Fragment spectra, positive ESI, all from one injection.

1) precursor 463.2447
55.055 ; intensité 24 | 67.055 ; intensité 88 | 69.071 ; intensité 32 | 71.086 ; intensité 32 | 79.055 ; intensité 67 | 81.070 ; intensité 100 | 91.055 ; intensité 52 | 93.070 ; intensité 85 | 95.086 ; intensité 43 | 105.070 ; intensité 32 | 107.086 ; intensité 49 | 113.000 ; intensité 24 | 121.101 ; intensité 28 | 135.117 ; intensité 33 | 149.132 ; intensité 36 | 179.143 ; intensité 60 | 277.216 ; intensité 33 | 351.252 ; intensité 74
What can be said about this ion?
Low-mass fragments fit 149.132 C11H17+, 135.117 C10H15+, 121.101 C9H13+, 107.086 C8H11+, 105.070 C8H9+, 95.086 C7H11+, 93.070 C7H9+, 91.055 C7H7+, 81.070 C6H9+, 79.055 C6H7+. CE 27.5.

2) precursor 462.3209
69.071 ; intensité 6 [C5H9+] | 80.050 ; intensité 4 [C5H6N+] | 124.039 ; intensité 100 [C6H6NO2+] | 339.289 ; intensité 51 [C21H39O3+] | 462.320 ; intensité 4 [C27H44NO5+ (precursor)]
Best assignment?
Ion C27H44NO5+, likely [M+H]+ of C27H43NO5; structure open. CE 27.5.
Ranked candidates for C27H43NO5 [M+H]+: CCCCCCCCC=CCCCCCCCC(=O)OC(CO)COC(=O)c1cccnc1 (in silico) 0.13; CCCCCCCCC=CCCCCCCCC(=O)OCC(O)COC(=O)c1cccnc1 (in silico) 0.04; other 0.83

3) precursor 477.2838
55.055 ; intensité 28 [C4H7+] | 67.055 ; intensité 46 [C5H7+] | 79.055 ; intensité 42 [C6H7+] | 81.070 ; intensité 43 [C6H9+] | 91.055 ; intensité 54 [C7H7+] | 93.070 ; intensité 41 [C7H9+] | 95.086 ; intensité 30 [C7H11+] | 105.070 ; intensité 46 [C8H9+] | 117.070 ; intensité 32 [C9H9+] | 129.070 ; intensité 35 [C10H9+] | 131.086 ; intensité 41 [C10H11+] | 143.085 ; intensité 44 [C11H11+] | 145.101 ; intensité 38 [C11H13+] | 157.102 ; intensité 29 [C12H13+] | 367.226 ; intensité 40 [C24H31O3+] | 441.264 ; intensité 61 [C27H37O5+ (loss of 2 H2O)] | 459.273 ; intensité 62 | 477.284 ; intensité 100 [C27H41O7+ (precursor)]
What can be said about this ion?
Ion formula C27H41O7+; adduct and structure open. CE 27.5.

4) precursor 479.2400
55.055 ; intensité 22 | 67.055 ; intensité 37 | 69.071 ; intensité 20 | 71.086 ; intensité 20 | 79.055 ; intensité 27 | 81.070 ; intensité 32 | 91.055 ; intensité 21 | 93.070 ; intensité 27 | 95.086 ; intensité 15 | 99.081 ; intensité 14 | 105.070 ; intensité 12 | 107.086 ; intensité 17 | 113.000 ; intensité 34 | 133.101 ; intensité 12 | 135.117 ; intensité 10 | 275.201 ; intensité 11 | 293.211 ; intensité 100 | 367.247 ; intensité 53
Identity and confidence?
Low-mass fragments fit 135.117 C10H15+, 133.101 C10H13+, 107.086 C8H11+, 105.070 C8H9+, 99.081 C6H11O+, 95.086 C7H11+, 93.070 C7H9+, 91.055 C7H7+, 81.070 C6H9+. CE 27.5.

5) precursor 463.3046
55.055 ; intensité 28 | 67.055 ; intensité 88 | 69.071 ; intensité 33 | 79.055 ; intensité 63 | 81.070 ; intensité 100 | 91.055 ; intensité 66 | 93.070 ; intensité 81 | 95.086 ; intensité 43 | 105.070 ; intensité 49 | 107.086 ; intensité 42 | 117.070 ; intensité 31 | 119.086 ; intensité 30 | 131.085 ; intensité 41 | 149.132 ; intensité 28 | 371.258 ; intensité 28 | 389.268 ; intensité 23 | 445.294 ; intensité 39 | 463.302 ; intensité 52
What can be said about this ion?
Low-mass fragments fit 149.132 C11H17+, 131.085 C10H11+, 119.086 C9H11+, 117.070 C9H9+, 107.086 C8H11+, 105.070 C8H9+, 95.086 C7H11+, 93.070 C7H9+, 91.055 C7H7+, 81.070 C6H9+, 79.055 C6H7+. CE 27.5.

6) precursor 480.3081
55.055 ; intensité 5 [C4H7+] | 98.060 ; intensité 8 [C5H8NO+] | 308.294 ; intensité 100 [C20H38NO+]
Which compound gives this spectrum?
Tentatively GP-NAE 18:1, CCCCCCCCC=CCCCCCCCC(=O)NCCOP(=O)(O)OCC(O)CO or a related isomer (C23H46NO7P, [M+H]+). Likely class: Glycerophospholipids. CE 27.5.
Ranked candidates for C23H46NO7P [M+H]+: GP-NAE 18:1, CCCCCCCCC=CCCCCCCCC(=O)NCCOP(=O)(O)OCC(O)CO 0.60; CCCCCCCCC=CCCCCCCCC(=O)C(CN)OP(=O)(O)OCC(O)CO 0.04; other 0.36

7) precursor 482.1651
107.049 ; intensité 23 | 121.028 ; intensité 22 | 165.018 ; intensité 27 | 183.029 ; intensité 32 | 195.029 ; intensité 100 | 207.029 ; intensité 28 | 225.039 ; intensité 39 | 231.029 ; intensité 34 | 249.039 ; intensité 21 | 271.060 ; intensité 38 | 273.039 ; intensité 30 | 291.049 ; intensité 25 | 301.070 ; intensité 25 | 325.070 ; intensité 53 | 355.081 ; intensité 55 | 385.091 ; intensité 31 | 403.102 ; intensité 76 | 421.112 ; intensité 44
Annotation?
Low-mass fragments fit 107.049 C7H7O+. CE 27.5.

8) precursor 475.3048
55.055 ; intensité 25 [C4H7+] | 67.055 ; intensité 97 [C5H7+] | 69.071 ; intensité 25 [C5H9+] | 79.055 ; intensité 100 [C6H7+] | 81.070 ; intensité 100 [C6H9+] | 83.050 ; intensité 19 [C5H7O+] | 91.055 ; intensité 73 [C7H7+] | 93.070 ; intensité 93 [C7H9+] | 95.050 ; intensité 25 [C6H7O+] | 95.086 ; intensité 35 [C7H11+] | 105.070 ; intensité 46 [C8H9+] | 107.086 ; intensité 37 [C8H11+] | 119.086 ; intensité 24 [C9H11+] | 147.117 ; intensité 35 [C11H15+] | 149.132 ; intensité 23 [C11H17+] | 171.117 ; intensité 26 [C13H15+] | 207.138 ; intensité 28 [C13H19O2+] | 475.305 ; intensité 63 [C28H43O6+ (precursor)]
What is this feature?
Tentative composition C28H43O6+. CE 27.5.

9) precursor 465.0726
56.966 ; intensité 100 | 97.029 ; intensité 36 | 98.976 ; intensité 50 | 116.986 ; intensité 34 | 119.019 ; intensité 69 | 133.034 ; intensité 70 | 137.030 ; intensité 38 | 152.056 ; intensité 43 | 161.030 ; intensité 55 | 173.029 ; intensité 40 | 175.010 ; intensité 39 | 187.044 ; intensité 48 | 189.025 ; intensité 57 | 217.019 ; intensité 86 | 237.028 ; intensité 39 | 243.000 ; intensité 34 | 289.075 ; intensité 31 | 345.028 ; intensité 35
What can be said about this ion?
Low-mass fragments fit 97.029 C5H5O2+. CE 27.5.

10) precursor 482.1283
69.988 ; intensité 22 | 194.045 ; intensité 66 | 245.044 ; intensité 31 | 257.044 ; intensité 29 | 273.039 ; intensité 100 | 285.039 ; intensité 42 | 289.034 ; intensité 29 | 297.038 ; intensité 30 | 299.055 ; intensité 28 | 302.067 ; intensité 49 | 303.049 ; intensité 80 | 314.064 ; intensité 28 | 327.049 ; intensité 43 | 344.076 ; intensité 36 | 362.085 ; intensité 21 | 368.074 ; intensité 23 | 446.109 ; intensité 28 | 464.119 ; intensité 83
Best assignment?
Neutral losses: H2O to 464.119, 2 H2O to 446.109, C6H12O6 to 302.067. CE 27.5.

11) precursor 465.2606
55.019 ; intensité 10 [C3H3O+] | 55.055 ; intensité 21 [C4H7+] | 57.034 ; intensité 9 [C3H5O+] | 57.071 ; intensité 9 [C4H9+] | 67.055 ; intensité 11 [C5H7+] | 69.071 ; intensité 24 [C5H9+] | 73.029 ; intensité 6 [C3H5O2+] | 81.070 ; intensité 11 [C6H9+] | 83.086 ; intensité 19 [C6H11+] | 93.070 ; intensité 7 [C7H9+] | 95.086 ; intensité 8 [C7H11+] | 97.102 ; intensité 13 [C7H13+] | 98.984 ; intensité 49 [H4O4P+] | 121.101 ; intensité 6 [C9H13+] | 155.010 ; intensité 43 [C3H8O5P+] | 237.221 ; intensité 11 [C16H29O+] | 311.258 ; intensité 100 [C19H35O3+] | 447.249 ; intensité 12
Which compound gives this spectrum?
Probably LPG 16:1, C22H43O9P, as [M+H-H2O]+. CE 27.5.

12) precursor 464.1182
257.045 ; intensité 21 [C14H9O5+] | 273.039 ; intensité 100 [C14H9O6+] | 281.046 ; intensité 20 | 296.055 ; intensité 45 [C16H10NO5+] | 297.036 ; intensité 34 | 301.035 ; intensité 20 [C15H9O7+] | 302.066 ; intensité 19 [C15H12NO6+] | 303.049 ; intensité 32 | 314.066 ; intensité 85 [C16H12NO6+] | 326.066 ; intensité 40 [C17H12NO6+] | 327.048 ; intensité 30 | 344.076 ; intensité 92 [C17H14NO7+] | 368.076 ; intensité 67 [C19H14NO7+ (loss of C2H8O4)] | 398.086 ; intensité 24 [C20H16NO8+ (loss of CH6O3)] | 410.086 ; intensité 28 [C18H18O11+•] | 428.097 ; intensité 66 [C21H18NO9+ (loss of 2 H2O)] | 446.107 ; intensité 73 | 464.117 ; intensité 52 [C21H22NO11+ (precursor)]
Identity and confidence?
Ion C21H22NO11+, likely [M+H]+ of C21H21NO11; structure open. CE 27.5.

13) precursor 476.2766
55.055 ; intensité 6 [C4H7+] | 67.055 ; intensité 18 [C5H7+] | 69.071 ; intensité 6 [C5H9+] | 79.055 ; intensité 7 [C6H7+] | 81.070 ; intensité 15 [C6H9+] | 91.055 ; intensité 5 [C7H7+] | 93.070 ; intensité 8 [C7H9+] | 95.086 ; intensité 8 [C7H11+] | 98.060 ; intensité 15 [C5H8NO+] | 107.086 ; intensité 4 [C8H11+] | 109.101 ; intensité 4 [C8H13+] | 304.263 ; intensité 100 [C20H34NO+] | 305.266 ; intensité 4
What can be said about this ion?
[M+H]+ of C23H42NO7P; probably GP-NAE 18:3, CCC=CCC=CCC=CCCCCCCCC(=O)NCCOP(=O)(O)OCC(O)CO or a near isomer. CE 27.5.
Ranked candidates for C23H42NO7P [M+H]+: GP-NAE 18:3, CCC=CCC=CCC=CCCCCCCCC(=O)NCCOP(=O)(O)OCC(O)CO 0.70; other 0.30

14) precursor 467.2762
55.055 ; intensité 6 [C4H7+] | 57.034 ; intensité 10 [C3H5O+] | 57.071 ; intensité 37 [C4H9+] | 67.055 ; intensité 15 [C5H7+] | 69.071 ; intensité 6 [C5H9+] | 71.086 ; intensité 26 [C5H11+] | 81.070 ; intensité 14 [C6H9+] | 83.086 ; intensité 9 [C6H11+] | 85.102 ; intensité 13 [C6H13+] | 95.086 ; intensité 17 [C7H11+] | 98.985 ; intensité 51 [H4O4P+] | 109.101 ; intensité 11 [C8H13+] | 123.117 ; intensité 4 [C9H15+] | 155.010 ; intensité 53 [C3H8O5P+] | 239.236 ; intensité 5 | 313.273 ; intensité 100 | 449.266 ; intensité 15 [C22H42O7P+ (loss of H2O)]
Which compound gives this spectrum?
Tentative composition C22H44O8P+. CE 27.5.

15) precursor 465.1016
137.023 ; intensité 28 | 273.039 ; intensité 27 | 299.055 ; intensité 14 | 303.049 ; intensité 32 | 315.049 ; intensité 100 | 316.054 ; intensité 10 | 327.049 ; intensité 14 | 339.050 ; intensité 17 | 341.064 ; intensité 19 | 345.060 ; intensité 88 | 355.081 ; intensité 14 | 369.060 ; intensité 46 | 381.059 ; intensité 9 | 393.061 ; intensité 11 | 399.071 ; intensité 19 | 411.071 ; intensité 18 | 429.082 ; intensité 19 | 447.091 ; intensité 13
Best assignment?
Ion formula C21H21O12+; adduct and structure open. CE 27.5.

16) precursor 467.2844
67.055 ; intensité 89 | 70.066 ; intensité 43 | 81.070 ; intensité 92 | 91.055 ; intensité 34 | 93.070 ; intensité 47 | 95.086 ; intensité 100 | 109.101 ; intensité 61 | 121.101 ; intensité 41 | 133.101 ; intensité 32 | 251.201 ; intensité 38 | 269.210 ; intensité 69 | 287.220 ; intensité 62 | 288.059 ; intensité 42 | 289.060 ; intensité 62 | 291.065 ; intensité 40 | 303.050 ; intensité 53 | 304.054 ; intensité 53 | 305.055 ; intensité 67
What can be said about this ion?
Low-mass fragments fit 133.101 C10H13+, 121.101 C9H13+, 109.101 C8H13+, 95.086 C7H11+, 93.070 C7H9+, 81.070 C6H9+. CE 27.5.

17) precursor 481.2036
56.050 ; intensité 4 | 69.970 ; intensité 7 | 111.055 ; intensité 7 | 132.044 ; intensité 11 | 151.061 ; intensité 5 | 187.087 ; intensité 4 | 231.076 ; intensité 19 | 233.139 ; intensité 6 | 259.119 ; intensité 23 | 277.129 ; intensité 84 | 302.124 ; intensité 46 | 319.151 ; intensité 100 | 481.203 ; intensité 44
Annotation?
Ranked ion formulas (unconfirmed): C20H29N6O8+ 0.11. Neutral losses: C6H10O5 to 319.151. Low-mass fragments fit 111.055 C5H7N2O+. CE 27.5.

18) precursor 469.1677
70.066 ; intensité 1 | 83.011 ; intensité 1 [C2H4NaO2+] | 95.011 ; intensité 2 [C3H4NaO2+] | 96.019 ; intensité 1 | 112.013 ; intensité 1 | 113.021 ; intensité 3 [C3H6NaO3+] | 157.047 ; intensité 1 [C5H10NaO4+] | 185.042 ; intensité 4 [C6H10NaO5+] | 201.037 ; intensité 2 [C6H10NaO6+] | 203.053 ; intensité 1 [C6H12NaO6+] | 217.048 ; intensité 1 [C10H10NaO4+] | 232.070 ; intensité 13 [C11H13NaO4+•] | 233.075 ; intensité 1 | 259.079 ; intensité 2 [C9H16NaO7+] | 275.089 ; intensité 1 [C13H16NaO5+] | 438.145 ; intensité 2 | 439.158 ; intensité 2 [C19H28NaO10+ (loss of CH2O)] | 469.168 ; intensité 100 [C20H30NaO11+ (precursor)]
Which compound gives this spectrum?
Tentatively COc1cc(C=CCO)cc(OC)c1OC(CO)COC1OC(CO)C(O)C(O)C1O or a related isomer (C20H30O11, [M+Na]+). Likely class: Organooxygen compounds. CE 27.5.
Ranked candidates for C20H30O11 [M+Na]+: COc1cc(C=CCO)cc(OC)c1OC(CO)COC1OC(CO)C(O)C(O)C1O 0.65; other 0.35

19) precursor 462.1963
60.045 ; intensité 30 [C2H6NO+] | 69.034 ; intensité 33 [C4H5O+] | 85.029 ; intensité 26 [C4H5O2+] | 86.097 ; intensité 20 [C5H12N+] | 87.044 ; intensité 20 [C4H7O2+] | 91.055 ; intensité 28 [C7H7+] | 97.029 ; intensité 23 [C5H5O2+] | 107.049 ; intensité 49 [C7H7O+] | 115.039 ; intensité 25 [C5H7O3+] | 120.081 ; intensité 35 [C8H10N+] | 132.081 ; intensité 65 [C9H10N+] | 133.049 ; intensité 22 [C5H9O4+] | 133.064 ; intensité 22 [C9H9O+] | 150.091 ; intensité 100 [C9H12NO+] | 273.039 ; intensité 19 | 312.050 ; intensité 18 | 312.143 ; intensité 18 | 342.061 ; intensité 23
Identity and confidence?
Ion C20H32NO11+, likely [M+H]+ of C20H31NO11; structure open. CE 27.5.

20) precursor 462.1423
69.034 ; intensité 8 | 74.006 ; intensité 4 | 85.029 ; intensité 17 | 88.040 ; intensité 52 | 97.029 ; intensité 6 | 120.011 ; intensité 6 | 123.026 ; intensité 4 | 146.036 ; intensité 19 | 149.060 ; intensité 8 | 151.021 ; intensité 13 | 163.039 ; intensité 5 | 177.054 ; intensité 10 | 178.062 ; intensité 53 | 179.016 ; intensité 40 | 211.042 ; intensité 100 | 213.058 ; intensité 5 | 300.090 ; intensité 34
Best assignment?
Neutral losses: C6H10O5 to 300.090. Low-mass fragments fit 97.029 C5H5O2+, 88.040 C3H6NO2+, 85.029 C4H5O2+. CE 27.5.

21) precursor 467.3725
55.055 ; intensité 10 [C4H7+] | 57.071 ; intensité 40 [C4H9+] | 67.055 ; intensité 100 [C5H7+] | 69.071 ; intensité 8 [C5H9+] | 71.086 ; intensité 25 [C5H11+] | 81.070 ; intensité 28 [C6H9+] | 83.086 ; intensité 14 [C6H11+] | 85.102 ; intensité 15 [C6H13+] | 91.055 ; intensité 6 [C7H7+] | 95.086 ; intensité 28 [C7H11+] | 97.101 ; intensité 6 [C7H13+] | 109.101 ; intensité 86 [C8H13+] | 119.086 ; intensité 5 [C9H11+] | 123.117 ; intensité 5 [C9H15+] | 155.106 ; intensité 5 [C9H15O2+] | 173.117 ; intensité 29 [C9H17O3+] | 239.236 ; intensité 8 [C16H31O+] | 467.373 ; intensité 81 [C28H51O5+ (precursor)]
Annotation?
Tentative composition C28H51O5+. CE 27.5.

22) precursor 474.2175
57.034 ; intensité 12 [C3H5O+] | 70.066 ; intensité 7 | 71.050 ; intensité 78 [C4H7O+] | 72.081 ; intensité 19 | 75.045 ; intensité 6 [C3H7O2+] | 83.050 ; intensité 8 [C5H7O+] | 84.045 ; intensité 6 | 85.029 ; intensité 100 [C4H5O2+] | 86.097 ; intensité 14 | 89.060 ; intensité 53 [C4H9O2+] | 99.044 ; intensité 5 [C5H7O2+] | 111.044 ; intensité 7 [C6H7O2+] | 129.055 ; intensité 33 [C6H9O3+] | 131.070 ; intensité 8 [C6H11O3+] | 133.060 ; intensité 6 | 147.065 ; intensité 15 [C6H11O4+] | 149.081 ; intensité 50 [C6H13O4+] | 243.134 ; intensité 5
Which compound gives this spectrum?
Ion C18H36NO13+, likely [M+NH4]+ of C18H32O13; structure open. CE 27.5.

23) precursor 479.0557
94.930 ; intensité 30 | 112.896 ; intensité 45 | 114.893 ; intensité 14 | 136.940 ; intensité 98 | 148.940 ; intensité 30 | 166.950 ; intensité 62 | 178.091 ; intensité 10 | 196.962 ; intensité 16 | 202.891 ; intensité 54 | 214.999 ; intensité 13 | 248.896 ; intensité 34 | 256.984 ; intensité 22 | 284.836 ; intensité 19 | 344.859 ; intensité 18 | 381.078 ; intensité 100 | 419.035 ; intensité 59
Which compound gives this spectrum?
Likely inorganic or metal-containing ion. CE 27.5.

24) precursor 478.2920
55.055 ; intensité 5 [C4H7+] | 67.055 ; intensité 6 [C5H7+] | 69.071 ; intensité 5 [C5H9+] | 81.070 ; intensité 6 [C6H9+] | 95.086 ; intensité 4 [C7H11+] | 98.060 ; intensité 9 [C5H8NO+] | 306.279 ; intensité 100 [C20H36NO+]
Annotation?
[M+H]+ of C23H44NO7P; probably GP-NAE 18:2, CCCCCC=CCC=CCCCCCCCC(=O)NCCOP(=O)(O)OCC(O)CO or a near isomer. CE 27.5.
Ranked candidates for C23H44NO7P [M+H]+: GP-NAE 18:2, CCCCCC=CCC=CCCCCCCCC(=O)NCCOP(=O)(O)OCC(O)CO 0.74; other 0.26

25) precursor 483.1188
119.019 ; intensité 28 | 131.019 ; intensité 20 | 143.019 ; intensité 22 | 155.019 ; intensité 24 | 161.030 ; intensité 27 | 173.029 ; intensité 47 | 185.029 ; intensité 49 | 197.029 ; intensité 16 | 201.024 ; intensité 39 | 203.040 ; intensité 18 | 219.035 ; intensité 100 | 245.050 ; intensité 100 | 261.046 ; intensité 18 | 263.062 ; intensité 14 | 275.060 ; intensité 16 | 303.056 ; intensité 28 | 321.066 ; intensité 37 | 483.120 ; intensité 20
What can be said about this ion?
Neutral losses: C6H10O5 to 321.066, C6H12O6 to 303.056. CE 27.5.

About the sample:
Organism listed for the study: Bombax ceiba
Acquired on: Q Exactive
Title: Reference metabolome of Bombax ceiba, several tissues, redundant spectra removed
